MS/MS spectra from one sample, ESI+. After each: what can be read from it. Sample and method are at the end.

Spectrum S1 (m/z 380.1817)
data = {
    84.0450: (45, "C4H6NO+"),
    84.0814: (81, "C5H10N+"),
    86.0970: (250, "C5H12N+"),
    88.0398: 37,
    110.0716: 32,
    120.0810: (500, "C8H10N+"),
    127.0867: (122, "C6H11N2O+"),
    129.1023: (69, "C6H13N2O+"),
    136.0758: (96, "C8H10NO+"),
    142.0863: (132, "C7H12NO2+"),
    166.0863: (168, "C9H12NO2+"),
    169.0973: (86, "C8H13N2O2+"),
    187.1077: (999, "C8H15N2O3+"),
    215.1028: (150, "C9H15N2O4+"),
    217.0978: 35,
    235.1078: (46, "C12H15N2O3+"),
    249.1598: (41, "C14H21N2O2+"),
    263.1027: 37
}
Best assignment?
[M+H]+ of C18H25N3O6; probably Asp-Val-Phe, CC(C)C(NC(=O)C(N)CC(=O)O)C(=O)NC(Cc1ccccc1)C(=O)O or a near isomer. Confidence 0.70. Observed at 3.9 min.
Structure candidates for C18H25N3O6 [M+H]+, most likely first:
Asp-Val-Phe, CC(C)C(NC(=O)C(N)CC(=O)O)C(=O)NC(Cc1ccccc1)C(=O)O: 70%
none of these: 30%

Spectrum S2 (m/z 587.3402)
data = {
    84.0450: (121, "C4H6NO+"),
    84.0814: (198, "C5H10N+"),
    86.0970: (999, "C5H12N+"),
    102.0554: (100, "C4H8NO2+"),
    115.0869: (70, "C5H11N2O+"),
    116.0710: (129, "C5H10NO2+"),
    120.0810: (94, "C8H10N+"),
    129.1024: (193, "C6H13N2O+"),
    132.1021: (128, "C6H14NO2+"),
    136.0757: (92, "C8H10NO+"),
    143.0815: (106, "C6H11N2O2+"),
    143.1179: (123, "C7H15N2O+"),
    155.0814: (63, "C7H11N2O2+"),
    157.1336: (237, "C8H17N2O+"),
    169.1335: (77, "C9H17N2O+"),
    171.1127: (125, "C8H15N2O2+"),
    173.0921: (127, "C7H13N2O3+"),
    185.1286: (367, "C9H17N2O2+"),
    185.1645: (107, "C10H21N2O+"),
    197.1286: (92, "C10H17N2O2+"),
    199.1807: (59, "C11H23N2O+"),
    201.0870: (280, "C8H13N2O4+"),
    201.1237: (93, "C9H17N2O3+"),
    203.1389: (86, "C9H19N2O3+"),
    211.1442: (78, "C11H19N2O2+"),
    213.1597: (76, "C11H21N2O2+"),
    215.1387: (70, "C10H19N2O3+"),
    242.1500: (71, "C11H20N3O3+"),
    243.1337: (75, "C11H19N2O4+"),
    256.1654: (152, "C12H22N3O3+"),
    272.1241: (149, "C11H18N3O5+"),
    286.1396: (85, "C12H20N3O5+"),
    314.1710: (92, "C14H24N3O5+"),
    343.1623: (61, "C14H23N4O6+"),
    385.2079: (117, "C17H29N4O6+"),
    587.3423: (60, "C26H47N6O9+ precursor")
}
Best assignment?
Best ion formula, uncertain: C26H47N6O9+. Confidence 0.54. Observed at 4.0 min.

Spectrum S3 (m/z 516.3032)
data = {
    84.0450: (172, "C4H6NO+"),
    84.0814: (219, "C5H10N+"),
    86.0970: (999, "C5H12N+"),
    101.0714: (67, "C4H9N2O+"),
    102.0554: (84, "C4H8NO2+"),
    110.0717: (65, "C5H8N3+"),
    116.0709: (66, "C5H10NO2+"),
    120.0810: (94, "C8H10N+"),
    129.1024: (240, "C6H13N2O+"),
    130.0501: (103, "C5H8NO3+"),
    132.1020: (72, "C6H14NO2+"),
    136.0757: (72, "C8H10NO+"),
    143.1178: (90, "C7H15N2O+"),
    147.0764: (99, "C5H11N2O3+"),
    157.0973: (44, "C7H13N2O2+"),
    157.1336: (201, "C8H17N2O+"),
    171.1129: (54, "C8H15N2O2+"),
    171.1492: (85, "C9H19N2O+"),
    173.1286: (73, "C8H17N2O2+"),
    185.0927: (46, "C8H13N2O3+"),
    185.1286: (160, "C9H17N2O2+"),
    185.1648: (151, "C10H21N2O+"),
    187.1077: (61, "C8H15N2O3+"),
    197.1288: (81, "C10H17N2O2+"),
    199.1444: (80, "C10H19N2O2+"),
    199.1805: (66, "C11H23N2O+"),
    201.0874: (52, "C8H13N2O4+"),
    201.1234: (149, "C9H17N2O3+"),
    213.1597: (118, "C11H21N2O2+"),
    215.1390: (177, "C10H19N2O3+"),
    229.1188: (71, "C10H17N2O4+"),
    243.1340: (130, "C11H19N2O4+"),
    286.1405: (52, "C12H20N3O5+"),
    286.1764: (60, "C13H24N3O4+"),
    314.1697: 94,
    316.1868: (53, "C14H26N3O5+")
}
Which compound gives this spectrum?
Likely formula C23H41N5O8 ([M+H]+, ion C23H42N5O8+). This scan alone may not settle the call. Confidence 0.90. Observed at 4.0 min.

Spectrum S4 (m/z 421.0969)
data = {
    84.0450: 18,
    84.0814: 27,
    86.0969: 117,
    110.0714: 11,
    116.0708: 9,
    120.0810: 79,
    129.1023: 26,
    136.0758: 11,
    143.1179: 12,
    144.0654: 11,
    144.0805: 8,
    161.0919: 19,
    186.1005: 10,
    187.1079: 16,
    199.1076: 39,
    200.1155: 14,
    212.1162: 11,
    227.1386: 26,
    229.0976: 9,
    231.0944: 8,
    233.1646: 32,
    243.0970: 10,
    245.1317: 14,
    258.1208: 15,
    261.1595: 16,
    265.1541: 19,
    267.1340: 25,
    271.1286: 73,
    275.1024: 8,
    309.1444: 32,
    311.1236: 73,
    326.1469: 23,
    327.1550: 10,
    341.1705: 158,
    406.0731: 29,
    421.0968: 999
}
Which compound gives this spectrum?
Low-mass fragments fit 161.0919 C6H13N2O3+, 144.0654 C6H10NO3+, 143.1179 C7H15N2O+, 136.0758 C8H10NO+, 129.1023 C6H13N2O+, 120.0810 C8H10N+, 116.0708 C5H10NO2+, 110.0714 C5H8N3+, 86.0969 C5H12N+, 84.0814 C5H10N+, 84.0450 C4H6NO+. Observed at 4.0 min.

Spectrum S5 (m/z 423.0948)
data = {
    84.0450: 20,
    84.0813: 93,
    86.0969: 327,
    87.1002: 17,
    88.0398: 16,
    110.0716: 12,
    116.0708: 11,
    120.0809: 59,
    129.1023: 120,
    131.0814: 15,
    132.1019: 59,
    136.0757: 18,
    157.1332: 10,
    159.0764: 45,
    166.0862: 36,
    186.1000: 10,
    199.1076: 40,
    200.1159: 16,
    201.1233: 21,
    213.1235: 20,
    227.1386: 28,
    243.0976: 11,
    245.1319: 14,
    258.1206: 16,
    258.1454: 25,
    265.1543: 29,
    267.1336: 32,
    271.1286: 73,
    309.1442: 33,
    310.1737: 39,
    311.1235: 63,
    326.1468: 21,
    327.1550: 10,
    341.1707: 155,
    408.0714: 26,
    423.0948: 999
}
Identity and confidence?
Low-mass fragments fit 159.0764 C6H11N2O3+, 136.0757 C8H10NO+, 132.1019 C6H14NO2+, 129.1023 C6H13N2O+, 120.0809 C8H10N+, 86.0969 C5H12N+, 84.0813 C5H10N+, 84.0450 C4H6NO+. Observed at 4.0 min.

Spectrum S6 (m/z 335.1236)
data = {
    79.0549: (68, "C6H7+"),
    81.0705: (56, "C6H9+"),
    86.0970: (68, "C5H12N+"),
    97.0652: (219, "C6H9O+"),
    125.0599: (732, "C7H9O2+"),
    142.0863: (999, "C7H12NO2+"),
    176.0342: (87, "C9H6NO3+"),
    194.0447: (116, "C9H8NO4+"),
    299.1024: (50, "C16H15N2O4+")
}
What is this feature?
Best ion formula, uncertain: C16H19N2O6+. Confidence 0.80. Observed at 4.0 min.

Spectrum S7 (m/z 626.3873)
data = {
    84.0449: (86, "C4H6NO+"),
    84.0814: (118, "C5H10N+"),
    86.0970: (384, "C5H12N+"),
    101.0714: (58, "C4H9N2O+"),
    102.0554: (48, "C4H8NO2+"),
    104.0533: 49,
    110.0718: (48, "C5H8N3+"),
    116.0708: (42, "C5H10NO2+"),
    120.0810: (157, "C8H10N+"),
    127.0867: (111, "C6H11N2O+"),
    129.1024: (174, "C6H13N2O+"),
    136.0757: (102, "C8H10NO+"),
    143.1179: (82, "C7H15N2O+"),
    155.0815: (999, "C7H11N2O2+"),
    155.1174: (87, "C8H15N2O+"),
    161.0920: (99, "C6H13N2O3+"),
    169.0971: (55, "C8H13N2O2+"),
    169.1337: (45, "C9H17N2O+"),
    171.1127: (101, "C8H15N2O2+"),
    185.1649: (85, "C10H21N2O+"),
    187.1076: (80, "C8H15N2O3+"),
    197.1286: (44, "C10H17N2O2+"),
    203.1206: 84,
    213.1590: 46,
    226.1210: 38,
    226.1550: (174, "C11H20N3O2+"),
    231.1167: (45, "C18H15+"),
    254.1498: (606, "C12H20N3O3+"),
    297.1919: 123,
    325.1872: 241,
    346.1429: 107,
    353.2185: 42,
    367.2345: 36,
    414.2348: (785, "C18H32N5O6+"),
    466.3026: (69, "C23H40N5O5+"),
    537.3384: 38
}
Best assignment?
Best ion formula, uncertain: C29H52N7O8+. Confidence 0.65. Observed at 4.0 min.

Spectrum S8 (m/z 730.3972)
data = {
    84.0449: (148, "C4H6NO+"),
    84.0814: (201, "C5H10N+"),
    86.0970: (999, "C5H12N+"),
    101.0713: (84, "C4H9N2O+"),
    110.0718: (76, "C5H8N3+"),
    116.0708: (101, "C5H10NO2+"),
    120.0811: (111, "C8H10N+"),
    129.1023: (191, "C6H13N2O+"),
    136.0757: (83, "C8H10NO+"),
    141.1020: (97, "C7H13N2O+"),
    143.1179: (128, "C7H15N2O+"),
    155.0813: (118, "C7H11N2O2+"),
    157.1338: (109, "C8H17N2O+"),
    169.0971: (134, "C8H13N2O2+"),
    169.1335: (299, "C9H17N2O+"),
    171.1128: (241, "C8H15N2O2+"),
    181.0972: (338, "C9H13N2O2+"),
    187.1079: (122, "C8H15N2O3+"),
    187.1441: (221, "C9H19N2O2+"),
    197.1286: (351, "C10H17N2O2+"),
    199.1077: (310, "C9H15N2O3+"),
    201.1243: (83, "C9H17N2O3+"),
    212.1031: (113, "C9H14N3O3+"),
    215.1038: 80,
    215.1389: (146, "C10H19N2O3+"),
    229.1183: (157, "C10H17N2O4+"),
    254.1497: (77, "C12H20N3O3+"),
    280.1654: (184, "C14H22N3O3+"),
    294.1803: (133, "C13H22N6O2+•"),
    298.1758: (224, "C14H24N3O4+"),
    330.1648: 80,
    383.2660: (79, "C19H35N4O4+"),
    427.2173: (212, "C18H35O11+"),
    526.2874: 181,
    625.3549: (110, "C29H49N6O9+"),
    730.4005: (355, "C32H56N7O12+ precursor")
}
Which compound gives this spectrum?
Likely formula C32H55N7O12 ([M+H]+, ion C32H56N7O12+). Confidence 0.82. Observed at 4.1 min.

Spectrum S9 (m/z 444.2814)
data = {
    84.0450: (84, "C4H6NO+"),
    84.0814: (158, "C5H10N+"),
    86.0970: (999, "C5H12N+"),
    87.0559: 32,
    87.1003: 31,
    101.0714: (47, "C4H9N2O+"),
    102.0553: (44, "C4H8NO2+"),
    104.1074: (44, "C5H14NO+"),
    110.0717: (44, "C5H8N3+"),
    116.0709: (55, "C5H10NO2+"),
    120.0810: (102, "C8H10N+"),
    127.0868: (54, "C6H11N2O+"),
    129.0659: (54, "C5H9N2O2+"),
    129.1024: (194, "C6H13N2O+"),
    132.1020: (158, "C6H14NO2+"),
    136.0757: (106, "C8H10NO+"),
    141.1023: (75, "C7H13N2O+"),
    143.1179: (161, "C7H15N2O+"),
    157.1336: (259, "C8H17N2O+"),
    169.0971: (77, "C8H13N2O2+"),
    171.1128: (87, "C8H15N2O2+"),
    173.1285: (46, "C8H17N2O2+"),
    185.1285: (163, "C9H17N2O2+"),
    186.1237: (351, "C8H16N3O2+"),
    189.1235: (68, "C8H17N2O3+"),
    197.1289: 39,
    200.1028: 39,
    203.1027: 37,
    214.1186: (216, "C9H16N3O3+"),
    228.1344: (52, "C10H18N3O3+"),
    231.1705: (79, "C11H23N2O3+"),
    242.1497: (120, "C11H20N3O3+"),
    256.1651: (42, "C12H22N3O3+"),
    260.1606: (72, "C11H22N3O4+"),
    285.1922: 31,
    313.1874: (106, "C14H25N4O4+")
}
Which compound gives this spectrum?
Likely formula C20H37N5O6 ([M+H]+, ion C20H38N5O6+). Confidence 0.79. Observed at 4.1 min.

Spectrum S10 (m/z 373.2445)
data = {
    83.0609: (63, "C4H7N2+"),
    84.0450: (112, "C4H6NO+"),
    84.0814: (85, "C5H10N+"),
    86.0970: (999, "C5H12N+"),
    101.0714: 32,
    116.0708: 32,
    117.0549: (56, "C5H9O3+"),
    120.0811: (50, "C8H10N+"),
    129.0659: (49, "C5H9N2O2+"),
    129.1023: (90, "C6H13N2O+"),
    131.1180: (50, "C6H15N2O+"),
    132.1020: (228, "C6H14NO2+"),
    143.1179: (77, "C7H15N2O+"),
    157.1335: (102, "C8H17N2O+"),
    171.1125: 31,
    185.1284: (40, "C9H17N2O2+"),
    189.1236: (44, "C8H17N2O3+"),
    196.1444: (219, "C10H18N3O+"),
    197.1285: (196, "C10H17N2O2+"),
    214.1550: (86, "C10H20N3O2+"),
    224.1393: (89, "C11H18N3O2+"),
    225.1235: (51, "C11H17N2O3+"),
    242.1498: (165, "C11H20N3O3+"),
    355.2342: (103, "C17H31N4O4+")
}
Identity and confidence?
[M+H]+ of C17H32N4O5; a weak lead is Gln-Leu-Ile, CCC(C)C(NC(=O)C(CC(C)C)NC(=O)C(N)CCC(N)=O)C(=O)O or something close to it. Confidence 0.51. Observed at 4.1 min.

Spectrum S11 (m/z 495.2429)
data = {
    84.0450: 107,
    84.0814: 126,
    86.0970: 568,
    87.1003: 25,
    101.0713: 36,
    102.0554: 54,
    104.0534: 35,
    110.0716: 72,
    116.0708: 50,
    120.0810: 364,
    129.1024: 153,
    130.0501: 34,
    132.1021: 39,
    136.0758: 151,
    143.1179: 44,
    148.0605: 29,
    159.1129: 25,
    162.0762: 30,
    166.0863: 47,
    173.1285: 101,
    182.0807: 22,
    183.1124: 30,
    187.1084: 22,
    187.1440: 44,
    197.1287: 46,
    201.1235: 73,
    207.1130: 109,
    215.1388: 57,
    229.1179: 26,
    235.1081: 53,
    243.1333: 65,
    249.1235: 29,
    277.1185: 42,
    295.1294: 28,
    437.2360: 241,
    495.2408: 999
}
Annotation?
Low-mass fragments fit 173.1285 C8H17N2O2+, 162.0762 C6H12NO4+, 148.0605 C5H10NO4+, 143.1179 C7H15N2O+, 136.0758 C8H10NO+, 132.1021 C6H14NO2+, 130.0501 C5H8NO3+, 129.1024 C6H13N2O+, 120.0810 C8H10N+, 116.0708 C5H10NO2+, 110.0716 C5H8N3+, 102.0554 C4H8NO2+, 101.0713 C4H9N2O+, 86.0970 C5H12N+, 84.0814 C5H10N+, 84.0450 C4H6NO+. Observed at 4.1 min.

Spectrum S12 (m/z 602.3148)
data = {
    84.0813: (127, "C5H10N+"),
    86.0969: (999, "C5H12N+"),
    87.0558: (209, "C3H7N2O+"),
    112.1124: (127, "C7H14N+"),
    127.0503: (233, "C5H7N2O2+"),
    129.1023: (177, "C6H13N2O+"),
    141.0658: (394, "C6H9N2O2+"),
    159.0764: (238, "C6H11N2O3+"),
    172.0716: (329, "C6H10N3O3+"),
    173.0557: (111, "C6H9N2O4+"),
    183.1128: (152, "C9H15N2O2+"),
    187.0713: (431, "C7H11N2O4+"),
    200.1392: (169, "C9H18N3O2+"),
    201.1234: (106, "C9H17N2O3+"),
    227.1389: (189, "C11H19N2O3+"),
    228.1343: (94, "C10H18N3O3+"),
    239.0661: (147, "C10H11N2O5+"),
    240.1340: (202, "C11H18N3O3+"),
    244.0927: (127, "C9H14N3O5+"),
    245.1859: (96, "C12H25N2O3+"),
    255.1335: (145, "C12H19N2O4+"),
    269.0886: (120, "C10H13N4O5+"),
    285.1557: 132,
    287.0984: 233,
    295.1036: 237,
    311.1710: 97,
    313.1142: 196,
    340.1246: 156,
    341.1090: (136, "C13H17N4O7+"),
    358.1355: (286, "C13H20N5O7+"),
    363.1656: 99,
    408.1873: 229,
    426.1977: (285, "C18H28N5O7+"),
    443.2245: (210, "C18H31N6O7+"),
    454.1927: (232, "C19H28N5O8+"),
    471.2193: (359, "C19H31N6O8+")
}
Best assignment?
Likely formula C25H43N7O10 ([M+H]+, ion C25H44N7O10+). Confidence 0.82. Observed at 4.1 min.

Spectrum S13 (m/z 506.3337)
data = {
    84.0450: 38,
    84.0813: (711, "C5H10N+"),
    86.0970: (329, "C5H12N+"),
    101.1078: (71, "C5H13N2+"),
    110.0715: 33,
    120.0810: (130, "C8H10N+"),
    129.1024: (999, "C6H13N2O+"),
    136.0757: (42, "C8H10NO+"),
    143.1179: 35,
    147.0762: 39,
    166.0862: (67, "C9H12NO2+"),
    183.1492: (150, "C10H19N2O+"),
    185.1647: (71, "C10H21N2O+"),
    197.1649: (127, "C11H21N2O+"),
    213.1597: (63, "C11H21N2O2+"),
    224.1758: (60, "C12H22N3O+"),
    242.1860: (99, "C12H24N3O2+"),
    265.1544: (92, "C14H21N2O3+"),
    313.2600: (45, "C16H33N4O2+"),
    323.2442: (54, "C17H31N4O2+"),
    341.2546: (96, "C17H33N4O3+"),
    506.3357: (309, "C26H44N5O5+ precursor")
}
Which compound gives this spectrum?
[M+H]+ of C26H43N5O5; a weak lead is CC(C)CC(NC(=O)C(N)CCCCN)C(=O)NC(C(=O)NC(Cc1ccccc1)C(=O)O)C(C)C or something close to it. Confidence 0.52. Observed at 4.1 min.

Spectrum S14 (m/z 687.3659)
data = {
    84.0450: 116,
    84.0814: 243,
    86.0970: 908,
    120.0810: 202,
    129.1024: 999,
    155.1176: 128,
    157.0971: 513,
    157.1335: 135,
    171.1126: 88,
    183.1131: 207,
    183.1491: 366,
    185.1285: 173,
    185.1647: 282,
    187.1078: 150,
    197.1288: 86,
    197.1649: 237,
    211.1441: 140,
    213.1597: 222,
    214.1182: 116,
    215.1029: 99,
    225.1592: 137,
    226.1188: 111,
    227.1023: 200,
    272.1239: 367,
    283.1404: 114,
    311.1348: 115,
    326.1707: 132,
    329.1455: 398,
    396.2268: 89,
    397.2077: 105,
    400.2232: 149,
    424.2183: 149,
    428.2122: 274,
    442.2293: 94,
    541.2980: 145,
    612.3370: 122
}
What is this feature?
Low-mass fragments fit 157.1335 C8H17N2O+, 157.0971 C7H13N2O2+, 129.1024 C6H13N2O+, 120.0810 C8H10N+, 86.0970 C5H12N+, 84.0814 C5H10N+, 84.0450 C4H6NO+. Observed at 4.1 min.

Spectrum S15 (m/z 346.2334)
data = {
    84.0450: 40,
    84.0813: 39,
    86.0970: (506, "C5H12N+"),
    101.0714: (128, "C4H9N2O+"),
    102.0554: (50, "C4H8NO2+"),
    120.0809: (54, "C8H10N+"),
    129.1023: 37,
    132.1020: (52, "C6H14NO2+"),
    142.1226: (113, "C8H16NO+"),
    143.1178: (77, "C7H15N2O+"),
    169.1336: 30,
    187.1441: (999, "C9H19N2O2+"),
    215.1390: (287, "C10H19N2O3+"),
    233.1494: (110, "C10H21N2O4+")
}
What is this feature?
[M+H]+ of C16H31N3O5; a weak lead is Thr-Leu-Ile, CCC(C)C(NC(=O)C(CC(C)C)NC(=O)C(N)C(C)O)C(=O)O or something close to it. Class: Polypeptides. Confidence 0.52. Observed at 4.1 min.
Structure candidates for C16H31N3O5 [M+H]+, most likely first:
Thr-Ile-Ile, CCC(C)C(NC(=O)C(NC(=O)C(N)C(C)O)C(C)CC)C(=O)O: 13%
Thr-Ile-Leu, CCC(C)C(NC(=O)C(N)C(C)O)C(=O)NC(CC(C)C)C(=O)O: 7%
Thr-Leu-Ile, CCC(C)C(NC(=O)C(CC(C)C)NC(=O)C(N)C(C)O)C(=O)O: 5%
none of these: 75%

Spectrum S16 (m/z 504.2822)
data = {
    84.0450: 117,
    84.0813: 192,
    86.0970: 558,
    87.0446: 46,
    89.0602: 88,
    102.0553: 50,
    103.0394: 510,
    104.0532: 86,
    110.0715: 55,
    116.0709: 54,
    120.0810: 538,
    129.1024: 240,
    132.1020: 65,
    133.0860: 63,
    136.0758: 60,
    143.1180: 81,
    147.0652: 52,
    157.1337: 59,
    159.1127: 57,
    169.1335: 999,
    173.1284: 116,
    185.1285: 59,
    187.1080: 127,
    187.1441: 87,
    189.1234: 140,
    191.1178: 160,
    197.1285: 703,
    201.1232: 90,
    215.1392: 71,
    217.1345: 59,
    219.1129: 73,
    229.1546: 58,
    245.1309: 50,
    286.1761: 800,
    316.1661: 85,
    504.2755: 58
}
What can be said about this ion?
Low-mass fragments fit 173.1284 C8H17N2O2+, 169.1335 C9H17N2O+, 159.1127 C7H15N2O2+, 157.1337 C8H17N2O+, 143.1180 C7H15N2O+, 136.0758 C8H10NO+, 132.1020 C6H14NO2+, 129.1024 C6H13N2O+, 120.0810 C8H10N+, 116.0709 C5H10NO2+, 110.0715 C5H8N3+, 103.0394 C4H7O3+, 89.0602 C4H9O2+, 86.0970 C5H12N+, 84.0813 C5H10N+, 84.0450 C4H6NO+. Observed at 4.2 min.

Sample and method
Source given for the study: environmental samples
Acquired on: Q Exactive
Method: IODA acquisition, positive mode
Material: seawater dissolved organic matter
Title: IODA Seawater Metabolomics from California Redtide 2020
